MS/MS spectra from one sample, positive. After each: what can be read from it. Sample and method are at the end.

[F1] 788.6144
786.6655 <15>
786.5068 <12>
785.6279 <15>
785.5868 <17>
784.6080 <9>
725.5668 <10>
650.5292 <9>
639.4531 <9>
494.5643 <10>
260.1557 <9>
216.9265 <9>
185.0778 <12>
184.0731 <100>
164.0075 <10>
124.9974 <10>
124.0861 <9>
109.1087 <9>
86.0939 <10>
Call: Likely formula C44H86NO8P ([M+H]+, ion C44H87NO8P+). Retention 11.4 min.

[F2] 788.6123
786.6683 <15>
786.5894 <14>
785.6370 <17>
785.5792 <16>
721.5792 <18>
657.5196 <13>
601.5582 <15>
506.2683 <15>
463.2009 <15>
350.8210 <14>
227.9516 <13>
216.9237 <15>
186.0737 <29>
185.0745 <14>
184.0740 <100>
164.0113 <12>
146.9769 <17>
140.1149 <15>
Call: Assigned ions: 657.5196 C38H74O6P+, 601.5582 C40H73O3+. Tentatively the lipid PC 36:1 (C44H86NO8P, [M+H]+). Retention 12.5 min.

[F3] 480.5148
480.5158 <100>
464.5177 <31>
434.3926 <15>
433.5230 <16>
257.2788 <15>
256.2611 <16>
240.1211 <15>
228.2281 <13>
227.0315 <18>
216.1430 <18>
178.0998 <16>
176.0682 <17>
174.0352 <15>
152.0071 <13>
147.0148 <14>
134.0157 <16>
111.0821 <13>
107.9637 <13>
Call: Best ion formula, uncertain: C32H66NO+. Retention 11.5 min.

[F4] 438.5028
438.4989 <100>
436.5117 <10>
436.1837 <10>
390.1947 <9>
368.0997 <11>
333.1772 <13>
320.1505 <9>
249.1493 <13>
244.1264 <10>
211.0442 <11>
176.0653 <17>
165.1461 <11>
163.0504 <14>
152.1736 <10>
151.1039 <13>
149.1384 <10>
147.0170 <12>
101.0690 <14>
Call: Best ion formula, uncertain: C30H64N+. This scan alone may not settle the call. Much of the strong signal is not assigned to this ion. Retention 12.1 min.

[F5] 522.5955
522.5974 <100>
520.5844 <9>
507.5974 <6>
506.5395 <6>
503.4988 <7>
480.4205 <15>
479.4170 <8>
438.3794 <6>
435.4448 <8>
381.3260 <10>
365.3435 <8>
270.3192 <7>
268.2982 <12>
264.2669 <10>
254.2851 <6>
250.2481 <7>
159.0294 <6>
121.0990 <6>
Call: Best ion formula, uncertain: C36H76N+. This scan alone may not settle the call. Retention 12.0 min.

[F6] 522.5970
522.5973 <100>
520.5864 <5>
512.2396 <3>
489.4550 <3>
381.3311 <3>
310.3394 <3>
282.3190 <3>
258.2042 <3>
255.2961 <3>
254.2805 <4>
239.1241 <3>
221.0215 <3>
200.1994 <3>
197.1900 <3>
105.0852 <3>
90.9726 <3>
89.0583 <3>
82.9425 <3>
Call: Best ion formula, uncertain: C36H76N+. Retention 12.5 min.

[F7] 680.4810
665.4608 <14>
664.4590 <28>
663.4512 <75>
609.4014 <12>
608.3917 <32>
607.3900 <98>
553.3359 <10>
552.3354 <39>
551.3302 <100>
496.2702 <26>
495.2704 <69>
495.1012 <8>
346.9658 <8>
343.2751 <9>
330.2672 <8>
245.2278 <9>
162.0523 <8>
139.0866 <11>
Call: Main product ions: 663.4512 C42H64O4P+, 609.4014 C38H58O4P+, 607.3900 C38H56O4P+, 551.3302 C34H48O4P+. [M+NH4]+ of C42H63O4P, probably Tris(2,4-di-tert-butylphenyl)phosphate, CC(C)(C)c1ccc(OP(=O)(Oc2ccc(C(C)(C)C)cc2C(C)(C)C)Oc2ccc(C(C)(C)C)cc2C(C)(C)C)c(C(C)(C)C)c1. Retention 13.0 min.
Chance of each structure for C42H63O4P [M+NH4]+: Tris(2,4-di-tert-butylphenyl)phosphate, CC(C)(C)c1ccc(OP(=O)(Oc2ccc(C(C)(C)C)cc2C(C)(C)C)Oc2ccc(C(C)(C)C)cc2C(C)(C)C)c(C(C)(C)C)c1: 0.80; something else: 0.20

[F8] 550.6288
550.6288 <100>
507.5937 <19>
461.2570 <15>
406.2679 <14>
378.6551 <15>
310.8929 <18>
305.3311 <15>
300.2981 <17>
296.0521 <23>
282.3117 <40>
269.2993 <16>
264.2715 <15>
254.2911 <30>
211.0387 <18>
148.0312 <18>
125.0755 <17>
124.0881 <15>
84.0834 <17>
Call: Best ion formula, uncertain: C38H80N+. Much of the strong signal is not assigned to this ion. Retention 12.5 min.

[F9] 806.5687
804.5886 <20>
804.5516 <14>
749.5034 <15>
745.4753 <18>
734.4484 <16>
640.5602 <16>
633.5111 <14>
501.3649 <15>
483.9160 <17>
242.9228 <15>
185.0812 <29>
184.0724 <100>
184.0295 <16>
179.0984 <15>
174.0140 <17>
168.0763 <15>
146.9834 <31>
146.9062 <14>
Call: Fragment formulas: 749.5034 C43H74O8P+, 185.0812 C9H13O4+, 168.0763 C5H15NO3P+, 146.9834 C4H4O4P+. Likely the lipid PC 38:6 (C46H80NO8P, [M+H]+). Retention 11.3 min.

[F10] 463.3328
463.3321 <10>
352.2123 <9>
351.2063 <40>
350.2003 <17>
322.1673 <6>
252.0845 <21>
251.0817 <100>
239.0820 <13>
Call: Fragment formulas: 351.2063 C22H27N2O2+, 251.0817 C15H11N2O2+, 239.0820 C14H11N2O2+. Tentatively 1,4-bis(octylamino)anthracene-9,10-dione, CCCCCCCCNc1ccc(NCCCCCCCC)c2c1C(=O)c1ccccc1C2=O or a related isomer (C30H42N2O2, [M+H]+). Retention 11.3 min.
Chance of each structure for C30H42N2O2 [M+H]+: 1,4-bis(octylamino)anthracene-9,10-dione, CCCCCCCCNc1ccc(NCCCCCCCC)c2c1C(=O)c1ccccc1C2=O: 0.26; 1,4-bis(2-ethylhexylamino)anthracene-9,10-dione, CCCCC(CC)CNc1ccc(NCC(CC)CCCC)c2c1C(=O)c1ccccc1C2=O: 0.26; something else: 0.48

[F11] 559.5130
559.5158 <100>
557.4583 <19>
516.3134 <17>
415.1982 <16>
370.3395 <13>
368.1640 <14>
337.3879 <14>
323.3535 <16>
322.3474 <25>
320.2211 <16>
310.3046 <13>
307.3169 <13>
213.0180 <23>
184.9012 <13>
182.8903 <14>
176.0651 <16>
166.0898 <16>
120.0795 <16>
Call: Best ion formula, uncertain: C34H68N2NaO2+. Another ion of the same compound would help confirm this. Much of the strong signal is not assigned to this ion. Retention 11.4 min.

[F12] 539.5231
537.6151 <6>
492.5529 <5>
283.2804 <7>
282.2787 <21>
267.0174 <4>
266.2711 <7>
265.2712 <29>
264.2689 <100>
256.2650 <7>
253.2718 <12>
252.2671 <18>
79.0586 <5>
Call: Tentatively the lipid Cer 34:1;O2 (C34H67NO3, [M+H]+). What was isolated is the M+1 isotope of that ion. Retention 12.5 min.

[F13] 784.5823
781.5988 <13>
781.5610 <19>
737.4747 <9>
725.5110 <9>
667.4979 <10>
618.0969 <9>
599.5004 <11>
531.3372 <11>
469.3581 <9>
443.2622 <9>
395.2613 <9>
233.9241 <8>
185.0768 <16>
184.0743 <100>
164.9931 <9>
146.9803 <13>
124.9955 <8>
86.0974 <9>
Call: Assigned ions: 725.5110 C41H74O8P+, 599.5004 C39H67O4+, 164.9931 C4H6O5P+, 86.0974 C5H12N+. Likely formula C44H82NO8P ([M+H]+, ion C44H83NO8P+). Class: Glycerophospholipids. Retention 11.9 min.

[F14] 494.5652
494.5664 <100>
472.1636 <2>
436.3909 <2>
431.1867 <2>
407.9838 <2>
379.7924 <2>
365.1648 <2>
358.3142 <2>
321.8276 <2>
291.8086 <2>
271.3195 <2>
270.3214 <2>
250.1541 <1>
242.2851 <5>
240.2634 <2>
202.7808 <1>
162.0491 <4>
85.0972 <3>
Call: Best ion formula, uncertain: C34H72N+. Retention 12.3 min.

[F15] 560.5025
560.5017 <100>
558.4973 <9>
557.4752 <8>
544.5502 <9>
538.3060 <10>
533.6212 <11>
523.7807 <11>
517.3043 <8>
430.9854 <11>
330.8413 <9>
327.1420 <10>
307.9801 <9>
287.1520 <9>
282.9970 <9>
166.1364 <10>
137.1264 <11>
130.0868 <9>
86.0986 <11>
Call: Composition C34H67NNaO3+; not identified further. Another ion of the same compound would help confirm this. Retention 12.5 min.

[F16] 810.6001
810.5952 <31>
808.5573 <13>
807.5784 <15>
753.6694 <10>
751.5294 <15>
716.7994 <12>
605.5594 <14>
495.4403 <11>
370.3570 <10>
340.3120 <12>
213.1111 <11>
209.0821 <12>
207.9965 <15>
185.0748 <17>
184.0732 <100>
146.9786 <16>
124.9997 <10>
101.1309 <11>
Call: Likely the lipid PC 38:4 (C46H84NO8P, [M+H]+). Retention 11.9 min.

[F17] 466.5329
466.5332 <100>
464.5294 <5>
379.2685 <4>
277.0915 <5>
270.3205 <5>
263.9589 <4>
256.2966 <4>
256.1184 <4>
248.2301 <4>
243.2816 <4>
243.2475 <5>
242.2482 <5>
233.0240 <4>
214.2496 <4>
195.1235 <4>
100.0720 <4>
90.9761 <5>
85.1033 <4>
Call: Best ion formula, uncertain: C32H68N+. Retention 12.7 min.

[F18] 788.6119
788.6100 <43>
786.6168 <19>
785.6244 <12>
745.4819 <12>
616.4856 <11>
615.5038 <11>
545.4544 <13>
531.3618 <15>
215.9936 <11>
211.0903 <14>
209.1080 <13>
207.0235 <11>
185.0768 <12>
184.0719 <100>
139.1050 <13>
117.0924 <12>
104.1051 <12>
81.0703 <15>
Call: Tentatively the lipid PC 36:1 (C44H86NO8P, [M+H]+). Retention 11.9 min.

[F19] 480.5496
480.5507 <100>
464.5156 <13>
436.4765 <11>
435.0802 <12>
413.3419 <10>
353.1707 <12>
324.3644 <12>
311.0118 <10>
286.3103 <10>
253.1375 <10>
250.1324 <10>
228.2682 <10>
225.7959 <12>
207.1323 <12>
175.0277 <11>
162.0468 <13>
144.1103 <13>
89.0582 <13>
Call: Assigned ions: 464.5156 C32H66N+, 228.2682 C15H34N+. Best ion formula, uncertain: C33H70N+. Retention 12.0 min.

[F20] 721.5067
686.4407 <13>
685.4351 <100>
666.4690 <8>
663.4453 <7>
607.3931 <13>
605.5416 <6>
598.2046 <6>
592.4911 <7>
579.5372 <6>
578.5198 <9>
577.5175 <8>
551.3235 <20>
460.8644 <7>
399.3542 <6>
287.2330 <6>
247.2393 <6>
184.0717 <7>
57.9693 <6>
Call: Best ion formula, uncertain: C38H74O10P+. This scan alone may not settle the call. Much of the strong signal is not assigned to this ion. Retention 13.0 min.

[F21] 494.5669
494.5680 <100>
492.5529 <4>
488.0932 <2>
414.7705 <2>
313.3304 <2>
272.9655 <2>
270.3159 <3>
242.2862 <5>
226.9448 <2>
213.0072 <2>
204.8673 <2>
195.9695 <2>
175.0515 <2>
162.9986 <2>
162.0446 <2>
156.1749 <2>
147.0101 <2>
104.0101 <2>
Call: Best ion formula, uncertain: C34H72N+. This scan alone may not settle the call. Retention 12.8 min.

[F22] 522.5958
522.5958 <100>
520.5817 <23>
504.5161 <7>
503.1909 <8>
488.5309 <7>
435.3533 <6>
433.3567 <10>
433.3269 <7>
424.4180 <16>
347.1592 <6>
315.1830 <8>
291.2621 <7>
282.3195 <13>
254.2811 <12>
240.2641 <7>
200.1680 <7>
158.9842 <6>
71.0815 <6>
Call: Best ion formula, uncertain: C36H76N+. Retention 11.4 min.

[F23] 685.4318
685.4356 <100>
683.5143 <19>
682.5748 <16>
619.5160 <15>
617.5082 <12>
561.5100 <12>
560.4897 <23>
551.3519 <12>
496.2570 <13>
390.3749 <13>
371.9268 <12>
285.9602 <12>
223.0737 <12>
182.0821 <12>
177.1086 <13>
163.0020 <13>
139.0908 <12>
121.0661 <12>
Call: Composition C42H63NaO4P+; not identified further. Another ion of the same compound would help confirm this. Much of the strong signal is not assigned to this ion. Retention 12.9 min.

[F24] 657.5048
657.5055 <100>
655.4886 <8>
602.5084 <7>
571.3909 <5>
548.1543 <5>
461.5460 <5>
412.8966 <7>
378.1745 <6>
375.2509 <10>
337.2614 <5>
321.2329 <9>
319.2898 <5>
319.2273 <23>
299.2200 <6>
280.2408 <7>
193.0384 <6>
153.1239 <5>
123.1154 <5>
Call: Best ion formula, uncertain: C39H70NaO6+. Another ion of the same compound would help confirm this. Retention 11.9 min.

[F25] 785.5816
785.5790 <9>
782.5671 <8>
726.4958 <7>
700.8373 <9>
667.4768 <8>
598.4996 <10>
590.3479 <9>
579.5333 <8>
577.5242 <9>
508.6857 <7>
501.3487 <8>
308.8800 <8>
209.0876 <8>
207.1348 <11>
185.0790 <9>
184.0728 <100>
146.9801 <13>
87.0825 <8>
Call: Likely the lipid SM 38:4;O4 (C43H81N2O8P, [M+H]+). Retention 11.4 min.

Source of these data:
Organism listed for the study: Homo sapiens
Acquired on: maXis
Preparation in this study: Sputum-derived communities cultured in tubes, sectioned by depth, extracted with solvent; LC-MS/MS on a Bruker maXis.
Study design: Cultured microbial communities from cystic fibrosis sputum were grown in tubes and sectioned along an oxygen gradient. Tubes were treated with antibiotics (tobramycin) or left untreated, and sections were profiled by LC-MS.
Material: sputum culture section
Treatment: tobramycin
Dataset: 3D WinCF Tubes
